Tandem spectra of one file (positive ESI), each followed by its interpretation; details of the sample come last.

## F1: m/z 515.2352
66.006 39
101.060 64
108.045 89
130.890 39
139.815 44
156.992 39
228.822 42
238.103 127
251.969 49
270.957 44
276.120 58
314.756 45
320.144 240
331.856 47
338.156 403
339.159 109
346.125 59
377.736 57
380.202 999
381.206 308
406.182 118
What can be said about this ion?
C31H32FN2O4+; most likely C31H31FN2O4 as [M+H]+. No structure assigned. Confidence 0.83. RT = 4.7 min.
Structure candidates for C31H31FN2O4 [M+H]+, most likely first: 0.16 CC(C)c1c(C(=O)Nc2ccc(O)cc2)c(-c2ccccc2)c(-c2ccc(F)cc2)n1CCCCC(=O)O (in silico); 0.84 not listed
Peak assignments: 101.060 C5H9O2+; 108.045 C6H6NO+; 238.103 C16H13FN+; 346.125 C22H17FNO2+ (loss of C9H15NO2)

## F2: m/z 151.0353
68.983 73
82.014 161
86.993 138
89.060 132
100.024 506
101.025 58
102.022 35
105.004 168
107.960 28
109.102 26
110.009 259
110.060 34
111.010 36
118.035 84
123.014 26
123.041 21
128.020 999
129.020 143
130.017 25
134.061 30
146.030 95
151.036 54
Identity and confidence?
Reads as magnesium adduct ion (MgC5H7N2O2+). Confidence 0.79. RT = 4.8 min

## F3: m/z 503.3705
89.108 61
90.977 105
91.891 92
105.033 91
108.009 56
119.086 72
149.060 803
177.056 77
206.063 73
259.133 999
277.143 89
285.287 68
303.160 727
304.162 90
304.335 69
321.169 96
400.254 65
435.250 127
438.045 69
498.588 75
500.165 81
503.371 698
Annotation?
Ion formula probably C29H52NaO5+. This ion alone may not settle the call. RT = 4.8 min

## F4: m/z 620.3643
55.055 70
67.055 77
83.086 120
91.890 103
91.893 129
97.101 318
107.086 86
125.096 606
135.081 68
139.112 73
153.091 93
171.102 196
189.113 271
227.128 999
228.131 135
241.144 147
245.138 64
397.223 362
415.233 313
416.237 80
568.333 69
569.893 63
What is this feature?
Ion formula probably C30H54NO12+. RT = 4.8 min.
Peak assignments: 55.055 C4H7+; 67.055 C5H7+; 83.086 C6H11+; 97.101 C7H13+; 107.086 C8H11+; 125.096 C8H13O+; 135.081 C9H11O+; 139.112 C9H15O+; 153.091 C9H13O2+; 171.102 C9H15O3+; 189.113 C9H17O4+; 227.128 C12H19O4+; 241.144 C13H21O4+; 245.138 C12H21O5+; 397.223 C21H33O7+; 415.233 C21H35O8+; 568.333 C26H50NO12+ (loss of C4H4)

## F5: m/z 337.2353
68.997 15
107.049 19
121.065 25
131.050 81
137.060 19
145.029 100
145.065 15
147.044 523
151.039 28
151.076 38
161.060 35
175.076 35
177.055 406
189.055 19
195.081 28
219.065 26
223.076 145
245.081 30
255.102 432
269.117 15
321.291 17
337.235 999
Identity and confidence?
Ion formula probably C18H34NaO4+. RT = 4.8 min

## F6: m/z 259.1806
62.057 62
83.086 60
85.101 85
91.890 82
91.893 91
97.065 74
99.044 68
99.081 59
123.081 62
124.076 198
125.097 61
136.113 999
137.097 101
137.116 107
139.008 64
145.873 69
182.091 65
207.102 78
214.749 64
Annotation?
Ion formula probably C16H23N2O+. Confidence 0.65. RT = 4.8 min.
Peak assignments: 83.086 C6H11+ (loss of C10H12N2O); 85.101 C6H13+ (loss of C10H10N2O); 97.065 C6H9O+ (loss of C10H14N2); 99.081 C6H11O+ (loss of C10H12N2); 123.081 C8H11O+ (loss of C8H12N2); 124.076 C7H10NO+ (loss of C9H13N); 125.097 C8H13O+ (loss of C8H10N2); 136.113 C9H14N+ (loss of C7H9NO); 137.097 C9H13O+ (loss of C7H10N2)

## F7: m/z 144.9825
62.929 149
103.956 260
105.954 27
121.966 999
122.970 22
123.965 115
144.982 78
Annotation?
Reads as inorganic or metal-containing ion. Confidence 0.80. RT = 4.8 min

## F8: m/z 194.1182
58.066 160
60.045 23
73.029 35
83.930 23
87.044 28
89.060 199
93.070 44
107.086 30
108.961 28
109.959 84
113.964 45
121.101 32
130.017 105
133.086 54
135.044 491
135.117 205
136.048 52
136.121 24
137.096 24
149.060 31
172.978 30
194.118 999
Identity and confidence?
Ion formula probably C11H16NO2+. Confidence 0.80. RT = 4.9 min.
Structure candidates, most likely first: 0.30 (3-carboxyphenyl)methyl-trimethylazanium, C[N+](C)(C)Cc1cccc(C(=O)O)c1 as [M]+; 0.17 (4-carboxyphenyl)methyl-trimethylazanium, C[N+](C)(C)Cc1ccc(C(=O)O)cc1 as [M]+; 0.07 1,3-Benzodioxolylbutanamine, CCC(N)Cc1ccc2c(c1)OCO2 as [M+H]+; 0.46 not listed
Peak assignments: 58.066 C3H8N+ (loss of C8H8O2); 60.045 C2H6NO+ (loss of C9H10O); 73.029 C3H5O2+ (loss of C8H11N); 87.044 C4H7O2+ (loss of C7H9N); 93.070 C7H9+ (loss of C4H7NO2); 107.086 C8H11+ (loss of C3H5NO2); 121.101 C9H13+ (loss of C2H3NO2); 135.044 C8H7O2+ (loss of C3H9N); 135.117 C10H15+ (loss of CHNO2); 137.096 C9H13O+ (loss of C2H3NO); 149.060 C9H9O2+ (loss of C2H7N); 194.118 C11H16NO2+ (precursor)

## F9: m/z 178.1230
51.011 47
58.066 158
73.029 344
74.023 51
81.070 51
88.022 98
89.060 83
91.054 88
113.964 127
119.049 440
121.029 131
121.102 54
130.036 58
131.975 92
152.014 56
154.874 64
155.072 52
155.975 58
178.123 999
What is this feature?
Ion formula probably C11H16NO+. RT = 4.9 min

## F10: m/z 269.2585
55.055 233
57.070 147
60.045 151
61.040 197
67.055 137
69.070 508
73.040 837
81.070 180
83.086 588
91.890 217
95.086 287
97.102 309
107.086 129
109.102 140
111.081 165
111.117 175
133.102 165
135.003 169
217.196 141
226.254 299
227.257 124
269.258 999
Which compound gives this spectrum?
C16H33N2O+; most likely C16H32N2O as [M+H]+. No structure assigned. Confidence 0.76. RT = 4.9 min.
Peak assignments: 55.055 C4H7+; 57.070 C4H9+; 60.045 C2H6NO+; 67.055 C5H7+; 69.070 C5H9+; 73.040 C2H5N2O+ (loss of C14H28); 81.070 C6H9+ (loss of C10H24N2O); 83.086 C6H11+ (loss of C10H22N2O); 95.086 C7H11+ (loss of C9H22N2O); 97.102 C7H13+ (loss of C9H20N2O); 107.086 C8H11+ (loss of C8H22N2O); 109.102 C8H13+ (loss of C8H20N2O); 111.081 C7H11O+ (loss of C9H22N2); 111.117 C8H15+ (loss of C8H18N2O); 133.102 C10H13+ (loss of C6H20N2O); 226.254 C15H32N+ (loss of HNCO); 269.258 C16H33N2O+ (precursor)

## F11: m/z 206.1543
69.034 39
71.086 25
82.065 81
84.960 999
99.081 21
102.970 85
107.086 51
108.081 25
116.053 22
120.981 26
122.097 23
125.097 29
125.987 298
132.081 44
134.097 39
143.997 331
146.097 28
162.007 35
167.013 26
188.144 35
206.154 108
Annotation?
Ion formula probably C13H20NO+. Much of the strong signal is not assigned to this ion. RT = 5.0 min

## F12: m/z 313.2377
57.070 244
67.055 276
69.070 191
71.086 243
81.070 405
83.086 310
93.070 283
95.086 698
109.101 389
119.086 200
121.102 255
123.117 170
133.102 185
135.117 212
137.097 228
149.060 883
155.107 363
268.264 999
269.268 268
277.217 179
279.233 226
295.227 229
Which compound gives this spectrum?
Ion formula C18H33O4+; adduct and structure open. Confidence 1.00. RT = 5.0 min.
Peak assignments: 57.070 C4H9+; 67.055 C5H7+; 69.070 C5H9+; 71.086 C5H11+; 81.070 C6H9+; 83.086 C6H11+; 93.070 C7H9+; 95.086 C7H11+; 109.101 C8H13+; 119.086 C9H11+ (loss of C9H22O4); 121.102 C9H13+ (loss of C9H20O4); 123.117 C9H15+ (loss of C9H18O4); 133.102 C10H13+ (loss of C8H20O4); 135.117 C10H15+ (loss of C8H18O4); 137.097 C9H13O+ (loss of C9H20O3); 149.060 C9H9O2+ (loss of C9H24O2); 155.107 C9H15O2+ (loss of C9H18O2); 277.217 C18H29O2+ (loss of 2 H2O); 295.227 C18H31O3+ (loss of H2O)

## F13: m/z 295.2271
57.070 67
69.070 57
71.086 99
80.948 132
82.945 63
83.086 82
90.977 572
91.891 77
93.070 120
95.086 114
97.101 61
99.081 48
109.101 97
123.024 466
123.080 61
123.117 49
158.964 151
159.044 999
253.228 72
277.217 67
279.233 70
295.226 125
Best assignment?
Ion formula C18H31O3+; adduct and structure open. RT = 5.0 min

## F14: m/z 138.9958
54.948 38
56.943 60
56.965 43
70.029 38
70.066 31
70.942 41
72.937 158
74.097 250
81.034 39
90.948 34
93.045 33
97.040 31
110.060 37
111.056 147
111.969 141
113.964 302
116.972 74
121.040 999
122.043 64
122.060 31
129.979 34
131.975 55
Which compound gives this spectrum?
Reads as inorganic or metal-containing ion. Confidence 0.80. RT = 5.0 min

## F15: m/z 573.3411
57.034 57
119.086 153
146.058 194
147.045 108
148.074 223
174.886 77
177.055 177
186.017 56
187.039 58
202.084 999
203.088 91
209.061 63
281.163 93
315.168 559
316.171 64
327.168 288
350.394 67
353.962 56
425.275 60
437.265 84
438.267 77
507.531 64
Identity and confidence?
Small ions: 119.086 C9H11+, 57.034 C3H5O+. No formula scored well. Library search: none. RT = 5.0 min

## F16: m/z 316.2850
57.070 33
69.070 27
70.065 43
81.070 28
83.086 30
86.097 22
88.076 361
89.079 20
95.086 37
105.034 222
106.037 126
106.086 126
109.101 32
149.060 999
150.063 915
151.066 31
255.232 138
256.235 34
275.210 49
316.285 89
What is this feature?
Ion formula C18H38NO3+; adduct and structure open. RT = 5.0 min

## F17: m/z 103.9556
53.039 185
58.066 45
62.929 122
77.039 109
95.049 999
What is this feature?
No formula scored well. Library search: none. RT = 5.0 min

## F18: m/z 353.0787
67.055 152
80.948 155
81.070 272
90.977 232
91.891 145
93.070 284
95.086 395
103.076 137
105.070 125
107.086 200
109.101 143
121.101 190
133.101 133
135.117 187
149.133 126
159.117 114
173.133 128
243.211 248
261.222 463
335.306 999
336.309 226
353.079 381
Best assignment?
Small ions: 173.133 C13H17+, 159.117 C12H15+, 149.133 C11H17+, 135.117 C10H15+, 133.101 C10H13+, 121.101 C9H13+, 109.101 C8H13+, 107.086 C8H11+, 105.070 C8H9+, 103.076 C5H11O2+, 95.086 C7H11+, 93.070 C7H9+, 81.070 C6H9+, 67.055 C5H7+. No formula scored well. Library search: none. RT = 5.1 min

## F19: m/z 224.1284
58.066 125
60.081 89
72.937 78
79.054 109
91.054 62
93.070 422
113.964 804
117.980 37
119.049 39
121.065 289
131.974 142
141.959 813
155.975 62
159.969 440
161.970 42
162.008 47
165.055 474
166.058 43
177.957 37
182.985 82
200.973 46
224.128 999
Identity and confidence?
Ion formula C12H18NO3+; adduct and structure open. This scan alone may not settle the call. RT = 5.1 min

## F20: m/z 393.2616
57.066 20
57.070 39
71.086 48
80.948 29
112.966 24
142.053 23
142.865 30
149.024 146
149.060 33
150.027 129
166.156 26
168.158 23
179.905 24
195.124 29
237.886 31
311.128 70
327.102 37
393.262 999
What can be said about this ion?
Ion formula C21H38NaO5+; adduct and structure open. This scan alone may not settle the call. RT = 5.1 min

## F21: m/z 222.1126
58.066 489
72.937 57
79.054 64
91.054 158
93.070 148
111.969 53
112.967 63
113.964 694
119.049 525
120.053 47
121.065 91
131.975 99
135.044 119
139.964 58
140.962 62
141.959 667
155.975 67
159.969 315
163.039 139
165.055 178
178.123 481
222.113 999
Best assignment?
Ion formula probably C12H16NO3+. Confidence 0.85. RT = 5.1 min.
Peak assignments: 58.066 C3H8N+ (loss of C9H8O3); 79.054 C6H7+ (loss of C6H9NO3); 91.054 C7H7+ (loss of C5H9NO3); 93.070 C7H9+ (loss of C5H7NO3); 119.049 C8H7O+ (loss of C4H9NO2); 121.065 C8H9O+ (loss of C4H7NO2); 135.044 C8H7O2+ (loss of C4H9NO); 163.039 C9H7O3+ (loss of C3H9N); 165.055 C9H9O3+ (loss of C3H7N); 178.123 C11H16NO+ (loss of CO2); 222.113 C12H16NO3+ (precursor)

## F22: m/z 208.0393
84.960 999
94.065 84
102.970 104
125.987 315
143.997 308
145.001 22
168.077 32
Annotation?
Reads as calcium adduct ion (CaC7H10N3O2+). Confidence 0.80. RT = 5.1 min

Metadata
Organism: Homo sapiens
MS platform: Q Exactive
Study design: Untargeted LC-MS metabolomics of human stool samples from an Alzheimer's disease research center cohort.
Material: stool
Study: U19 Stanford ADRC Samples
